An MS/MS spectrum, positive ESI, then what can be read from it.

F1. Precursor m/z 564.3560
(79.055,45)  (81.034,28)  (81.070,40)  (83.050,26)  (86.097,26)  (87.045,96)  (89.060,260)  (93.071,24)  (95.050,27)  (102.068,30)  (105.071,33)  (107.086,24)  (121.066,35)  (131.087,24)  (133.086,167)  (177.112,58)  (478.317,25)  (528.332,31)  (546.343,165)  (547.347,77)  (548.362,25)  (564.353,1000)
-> Small ions: 133.086 C6H13O3+, 107.086 C8H11+, 95.050 C6H7O+, 89.060 C4H9O2+, 87.045 C4H7O2+, 86.097 C5H12N+, 83.050 C5H7O+, 81.070 C6H9+, 81.034 C5H5O+, 79.055 C6H7+. No confident formula. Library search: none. RT = 3.8 min

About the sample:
Source: Homo sapiens
MS platform: Q Exactive
Preparation in this study: Dry skin swabs extracted and analysed by LC-MS on a Q Exactive; injection and extraction blanks included.
Material: skin swab, left hip (dry swab)
Time: 18 days since placement
Clinical group: post rupture
Data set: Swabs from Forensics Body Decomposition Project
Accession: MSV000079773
